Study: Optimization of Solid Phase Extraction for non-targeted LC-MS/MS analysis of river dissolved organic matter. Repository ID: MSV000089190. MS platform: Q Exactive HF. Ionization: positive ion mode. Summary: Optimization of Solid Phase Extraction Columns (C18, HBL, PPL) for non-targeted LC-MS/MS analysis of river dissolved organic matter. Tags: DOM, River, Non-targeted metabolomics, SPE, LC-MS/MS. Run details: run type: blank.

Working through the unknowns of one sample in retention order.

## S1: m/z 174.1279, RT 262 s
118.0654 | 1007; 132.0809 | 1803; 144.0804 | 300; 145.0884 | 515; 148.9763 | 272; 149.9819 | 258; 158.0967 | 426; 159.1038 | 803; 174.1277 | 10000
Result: Likely 2,2,4-Trimethyl-1,2-dihydroquinoline, CC1=CC(C)(C)Nc2ccccc21 or a close isomer (C12H15N, [M+H]+). Class: Quinolines and derivatives. (p = 0.72).
Peak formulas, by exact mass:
m/z 118.0654 C8H8N+ (loss of C4H8)
m/z 132.0809 C9H10N+ (loss of C3H6)
m/z 144.0804 C10H10N+ (loss of C2H6)
m/z 145.0884 C10H11N+•
m/z 158.0967 C11H12N+ (loss of CH4)
m/z 159.1038 C11H13N+•
m/z 174.1277 precursor
Ranked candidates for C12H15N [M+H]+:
2,2,4-Trimethyl-1,2-dihydroquinoline, CC1=CC(C)(C)Nc2ccccc21 (0.47)
none of these (0.53)

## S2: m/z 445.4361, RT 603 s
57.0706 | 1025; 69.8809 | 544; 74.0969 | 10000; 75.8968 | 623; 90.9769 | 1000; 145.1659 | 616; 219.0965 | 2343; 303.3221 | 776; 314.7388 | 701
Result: Small ions: 74.0969 C4H12N+. Candidate ion formulas, none certain: C26H57N2O3+, score 0.17. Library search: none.

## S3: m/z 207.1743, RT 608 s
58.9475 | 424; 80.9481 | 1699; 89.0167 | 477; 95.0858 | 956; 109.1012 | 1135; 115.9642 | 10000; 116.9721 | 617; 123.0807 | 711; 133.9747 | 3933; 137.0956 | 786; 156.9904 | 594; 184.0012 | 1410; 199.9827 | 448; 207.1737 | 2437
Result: The ion is C14H23O+. A better scan would help confirm this. Much of the strong signal is not assigned to this ion.

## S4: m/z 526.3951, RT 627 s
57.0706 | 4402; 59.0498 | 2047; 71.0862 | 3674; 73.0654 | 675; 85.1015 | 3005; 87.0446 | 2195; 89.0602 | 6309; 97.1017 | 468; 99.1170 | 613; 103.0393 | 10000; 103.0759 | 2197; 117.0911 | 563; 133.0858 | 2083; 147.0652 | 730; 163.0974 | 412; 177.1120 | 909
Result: Tentatively CCCCCCCCCCCCOCCOCCOCCOCCOCCOCCOCC(=O)O or a related isomer (C26H52O9, [M+NH4]+). Class: Carboxylic acids and derivatives. (p = 0.63).
Peak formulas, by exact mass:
m/z 57.0706 C4H9+
m/z 59.0498 C3H7O+
m/z 71.0862 C5H11+
m/z 73.0654 C4H9O+
m/z 85.1015 C6H13+
m/z 87.0446 C4H7O2+
m/z 89.0602 C4H9O2+
m/z 97.1017 C7H13+
m/z 99.1170 C7H15+
m/z 103.0393 C4H7O3+
m/z 103.0759 C5H11O2+
m/z 117.0911 C6H13O2+
m/z 133.0858 C6H13O3+
m/z 147.0652 C6H11O4+
m/z 163.0974 C7H15O4+
m/z 177.1120 C8H17O4+
Ranked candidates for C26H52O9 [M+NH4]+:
CCCCCCCCCCCCOCCOCCOCCOCCOCCOCCOCC(=O)O (0.63)
CCCCCCCCOCCOCCOCCOCCOCCOCCOCC(=O)OC(C)(C)C (0.05)
none of these (0.32)

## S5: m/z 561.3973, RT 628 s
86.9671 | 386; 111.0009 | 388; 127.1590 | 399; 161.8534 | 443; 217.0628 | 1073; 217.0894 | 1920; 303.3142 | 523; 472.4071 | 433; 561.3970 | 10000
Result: The ion is C28H58NaO9+. This ion alone may not settle the call.

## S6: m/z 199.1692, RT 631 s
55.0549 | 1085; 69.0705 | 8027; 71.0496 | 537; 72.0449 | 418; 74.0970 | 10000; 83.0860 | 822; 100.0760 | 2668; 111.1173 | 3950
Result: Ion C12H23O2+, likely [M+H]+ of C12H22O2; structure open. (p = 0.96).
Peak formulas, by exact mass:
m/z 55.0549 C4H7+
m/z 69.0705 C5H9+
m/z 71.0496 C4H7O+
m/z 83.0860 C6H11+
m/z 111.1173 C8H15+ (loss of C4H8O2)

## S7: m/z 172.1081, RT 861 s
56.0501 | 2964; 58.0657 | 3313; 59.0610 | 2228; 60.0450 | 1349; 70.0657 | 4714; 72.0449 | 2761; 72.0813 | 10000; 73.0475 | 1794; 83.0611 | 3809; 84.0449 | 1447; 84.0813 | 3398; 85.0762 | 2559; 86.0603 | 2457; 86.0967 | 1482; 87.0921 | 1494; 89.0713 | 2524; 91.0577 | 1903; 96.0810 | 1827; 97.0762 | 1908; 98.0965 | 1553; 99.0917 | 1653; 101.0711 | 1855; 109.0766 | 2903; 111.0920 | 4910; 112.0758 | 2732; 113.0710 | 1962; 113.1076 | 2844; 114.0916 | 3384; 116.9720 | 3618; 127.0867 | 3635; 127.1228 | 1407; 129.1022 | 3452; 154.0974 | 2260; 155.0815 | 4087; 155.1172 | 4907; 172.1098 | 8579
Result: Losses from the precursor: NH3 to 155.0815, H2O to 154.0974, HNCO to 129.1022, CH3NO to 127.0867. Small ions: 155.0815 C7H11N2O2+, 154.0974 C7H12N3O+, 129.1022 C6H13N2O+, 127.0867 C6H11N2O+, 114.0916 C6H12NO+, 113.1076 C6H13N2+, 113.0710 C5H9N2O+, 112.0758 C6H10NO+, 111.0920 C6H11N2+, 109.0766 C6H9N2+, 101.0711 C4H9N2O+, 99.0917 C5H11N2+, 98.0965 C6H12N+, 97.0762 C5H9N2+, 96.0810 C6H10N+, 89.0713 C3H9N2O+, 87.0921 C4H11N2+, 86.0967 C5H12N+, 86.0603 C4H8NO+, 85.0762 C4H9N2+, 84.0813 C5H10N+, 84.0449 C4H6NO+, 83.0611 C4H7N2+, 72.0813 C4H10N+, 72.0449 C3H6NO+, 70.0657 C4H8N+, 60.0450 C2H6NO+, 59.0610 C2H7N2+, 58.0657 C3H8N+, 56.0501 C3H6N+. No confident formula. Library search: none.

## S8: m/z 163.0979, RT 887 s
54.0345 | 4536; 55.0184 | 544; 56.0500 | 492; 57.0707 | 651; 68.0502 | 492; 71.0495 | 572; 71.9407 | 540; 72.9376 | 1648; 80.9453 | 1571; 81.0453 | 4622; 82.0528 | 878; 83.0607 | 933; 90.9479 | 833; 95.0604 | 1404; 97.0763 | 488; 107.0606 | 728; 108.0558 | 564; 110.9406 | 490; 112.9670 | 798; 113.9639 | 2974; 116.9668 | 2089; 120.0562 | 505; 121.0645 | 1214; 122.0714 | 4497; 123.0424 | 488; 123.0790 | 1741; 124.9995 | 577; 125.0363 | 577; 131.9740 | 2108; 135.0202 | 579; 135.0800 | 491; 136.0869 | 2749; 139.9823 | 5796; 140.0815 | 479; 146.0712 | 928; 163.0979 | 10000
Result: The ion is C8H11N4+. A better scan would help confirm this. (p = 0.98).
Peak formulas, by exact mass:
m/z 54.0345 C3H4N+
m/z 56.0500 C3H6N+
m/z 57.0707 C4H9+
m/z 68.0502 C4H6N+ (loss of C4H5N3)
m/z 81.0453 C4H5N2+ (loss of C4H6N2)
m/z 83.0607 C4H7N2+ (loss of C4H4N2)
m/z 95.0604 C5H7N2+ (loss of C3H4N2)
m/z 97.0763 C5H9N2+ (loss of C3H2N2)
m/z 107.0606 C6H7N2+ (loss of C2H4N2)
m/z 108.0558 C5H6N3+ (loss of C3H5N)
m/z 120.0562 C6H6N3+ (loss of C2H5N)
m/z 121.0645 C6H7N3+•
m/z 122.0714 C6H8N3+ (loss of C2H3N)
m/z 123.0790 C6H9N3+•
m/z 136.0869 C7H10N3+ (loss of HCN)
m/z 146.0712 C8H8N3+ (loss of NH3)
m/z 163.0979 precursor
